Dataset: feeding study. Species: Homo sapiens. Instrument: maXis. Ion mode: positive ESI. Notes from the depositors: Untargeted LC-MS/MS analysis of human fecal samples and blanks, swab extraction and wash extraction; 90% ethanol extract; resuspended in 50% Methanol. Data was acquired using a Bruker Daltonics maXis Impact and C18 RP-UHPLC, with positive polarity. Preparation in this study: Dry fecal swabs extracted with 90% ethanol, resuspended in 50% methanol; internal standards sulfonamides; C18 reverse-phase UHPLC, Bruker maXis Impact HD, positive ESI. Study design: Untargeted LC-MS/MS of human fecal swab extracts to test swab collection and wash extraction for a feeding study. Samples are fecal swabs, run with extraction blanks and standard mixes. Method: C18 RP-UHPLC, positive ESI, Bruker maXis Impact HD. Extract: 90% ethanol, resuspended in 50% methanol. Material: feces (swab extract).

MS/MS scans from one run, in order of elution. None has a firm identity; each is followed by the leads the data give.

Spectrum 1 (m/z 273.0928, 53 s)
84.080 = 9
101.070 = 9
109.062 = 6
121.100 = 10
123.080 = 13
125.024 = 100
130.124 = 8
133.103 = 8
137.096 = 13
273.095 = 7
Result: Ion formula probably C11H17N2O4S+. Estimated probability 0.51.
Chance of each structure for C11H16N2O4S [M+H]+: CSCCC(N)C(=O)NCc1ccc(C(=O)O)o1, p=0.43; none of these, p=0.57
Fragment ions: 84.080 = C5H10N+; 101.070 = C4H9N2O+; 121.100 = C9H13+; 125.024 = C6H5O3+; 137.096 = C9H13O+

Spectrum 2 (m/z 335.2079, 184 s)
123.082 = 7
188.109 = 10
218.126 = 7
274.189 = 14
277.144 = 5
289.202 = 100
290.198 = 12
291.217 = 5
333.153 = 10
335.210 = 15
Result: Losses from the precursor: CH2O2 to 289.202. Formula candidates: C17H27N4O3+ 0.30. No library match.

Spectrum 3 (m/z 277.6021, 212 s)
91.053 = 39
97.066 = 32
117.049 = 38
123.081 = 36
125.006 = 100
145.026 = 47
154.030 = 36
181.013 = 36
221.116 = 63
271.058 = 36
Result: No formula scored well. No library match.

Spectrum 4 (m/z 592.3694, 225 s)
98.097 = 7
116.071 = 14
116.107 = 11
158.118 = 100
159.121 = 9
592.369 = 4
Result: Small ions: 116.071 C5H10NO2+, 98.097 C6H12N+. No formula scored well. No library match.

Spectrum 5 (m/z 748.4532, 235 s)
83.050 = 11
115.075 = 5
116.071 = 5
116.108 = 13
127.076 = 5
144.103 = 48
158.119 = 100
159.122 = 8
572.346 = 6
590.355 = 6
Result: Small ions: 158.119 C8H16NO2+, 144.103 C7H14NO2+, 127.076 C7H11O2+, 116.108 C6H14NO+, 116.071 C5H10NO2+, 83.050 C5H7O+. No formula scored well. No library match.

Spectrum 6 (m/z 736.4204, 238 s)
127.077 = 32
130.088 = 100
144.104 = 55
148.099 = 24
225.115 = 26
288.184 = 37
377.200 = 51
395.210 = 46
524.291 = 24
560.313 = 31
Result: Small ions: 127.077 C7H11O2+. No formula scored well. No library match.

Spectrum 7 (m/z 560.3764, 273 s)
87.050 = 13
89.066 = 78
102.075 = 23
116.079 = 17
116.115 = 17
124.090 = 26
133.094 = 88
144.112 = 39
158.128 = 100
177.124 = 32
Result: Small ions: 158.128 C7H16N3O+, 144.112 C6H14N3O+. No formula scored well. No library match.

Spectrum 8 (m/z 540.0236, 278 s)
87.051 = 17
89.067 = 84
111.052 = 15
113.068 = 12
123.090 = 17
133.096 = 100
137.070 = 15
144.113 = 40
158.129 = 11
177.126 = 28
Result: Small ions: 133.096 C5H13N2O2+. No formula scored well. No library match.

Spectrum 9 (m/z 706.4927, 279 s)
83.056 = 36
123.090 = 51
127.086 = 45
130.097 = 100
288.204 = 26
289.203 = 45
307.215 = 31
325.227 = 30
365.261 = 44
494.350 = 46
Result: Small ions: 130.097 C5H12N3O+. No formula scored well. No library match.

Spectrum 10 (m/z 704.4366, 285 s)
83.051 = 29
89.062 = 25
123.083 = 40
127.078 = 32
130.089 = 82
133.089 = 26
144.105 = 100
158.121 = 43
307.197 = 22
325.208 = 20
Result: Ion formula probably C32H66NO15+. This spectrum alone may not be enough to confirm it. Some main peaks are unassigned, so the spectrum may be mixed.

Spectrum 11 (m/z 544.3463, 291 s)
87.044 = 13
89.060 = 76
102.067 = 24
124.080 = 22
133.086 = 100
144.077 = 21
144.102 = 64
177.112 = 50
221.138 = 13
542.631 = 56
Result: Small ions: 89.060 C4H9O2+, 87.044 C4H7O2+. No formula scored well. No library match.

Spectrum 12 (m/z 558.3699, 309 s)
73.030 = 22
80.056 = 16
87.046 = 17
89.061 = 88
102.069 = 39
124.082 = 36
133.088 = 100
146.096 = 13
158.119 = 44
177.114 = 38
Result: Small ions: 89.061 C4H9O2+, 73.030 C3H5O2+. No formula scored well. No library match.

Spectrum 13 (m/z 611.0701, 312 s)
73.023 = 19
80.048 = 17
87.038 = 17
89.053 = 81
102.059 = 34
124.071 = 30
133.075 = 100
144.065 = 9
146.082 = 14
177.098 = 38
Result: Small ions: 146.082 C6H12NO3+. No formula scored well. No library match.

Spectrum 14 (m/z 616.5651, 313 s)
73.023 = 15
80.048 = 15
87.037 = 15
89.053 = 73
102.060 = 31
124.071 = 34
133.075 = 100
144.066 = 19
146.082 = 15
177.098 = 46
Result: Small ions: 146.082 C6H12NO3+, 144.066 C6H10NO3+. No formula scored well. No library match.

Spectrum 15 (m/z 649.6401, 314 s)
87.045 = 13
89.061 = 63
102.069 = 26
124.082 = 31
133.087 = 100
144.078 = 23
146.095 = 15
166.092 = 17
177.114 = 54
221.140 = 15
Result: Small ions: 89.061 C4H9O2+, 87.045 C4H7O2+. No formula scored well. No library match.

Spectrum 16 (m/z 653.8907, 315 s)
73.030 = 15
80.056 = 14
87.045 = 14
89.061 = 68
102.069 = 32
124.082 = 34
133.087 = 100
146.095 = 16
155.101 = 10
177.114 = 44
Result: Small ions: 89.061 C4H9O2+, 87.045 C4H7O2+, 73.030 C3H5O2+. No formula scored well. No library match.

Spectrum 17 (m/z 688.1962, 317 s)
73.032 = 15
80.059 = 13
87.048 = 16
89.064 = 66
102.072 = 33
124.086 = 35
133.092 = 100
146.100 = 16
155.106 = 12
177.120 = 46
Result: Formula candidates: C33H33F3N3O8S+ 0.29. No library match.

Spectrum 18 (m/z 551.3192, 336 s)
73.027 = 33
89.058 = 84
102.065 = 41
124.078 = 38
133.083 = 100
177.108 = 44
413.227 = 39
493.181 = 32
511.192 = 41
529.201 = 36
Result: Small ions: 102.065 C3H8N3O+, 73.027 C3H5O2+. No formula scored well. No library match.

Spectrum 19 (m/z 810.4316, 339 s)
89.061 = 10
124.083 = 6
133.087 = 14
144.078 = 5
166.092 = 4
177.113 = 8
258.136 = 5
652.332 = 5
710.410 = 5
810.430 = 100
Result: Small ions: 89.061 C4H9O2+. No formula scored well. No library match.

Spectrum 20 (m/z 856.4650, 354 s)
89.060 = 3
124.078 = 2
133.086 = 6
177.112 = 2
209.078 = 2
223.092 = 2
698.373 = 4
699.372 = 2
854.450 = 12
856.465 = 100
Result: Small ions: 89.060 C4H9O2+. No formula scored well. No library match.

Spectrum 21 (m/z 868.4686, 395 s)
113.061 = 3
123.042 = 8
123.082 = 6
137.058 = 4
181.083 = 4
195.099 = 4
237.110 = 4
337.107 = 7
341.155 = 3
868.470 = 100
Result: Small ions: 113.061 C6H9O2+. No formula scored well. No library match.

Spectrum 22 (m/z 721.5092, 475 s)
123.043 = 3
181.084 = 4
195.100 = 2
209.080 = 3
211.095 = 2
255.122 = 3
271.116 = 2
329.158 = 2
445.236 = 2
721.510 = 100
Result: No formula scored well. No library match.
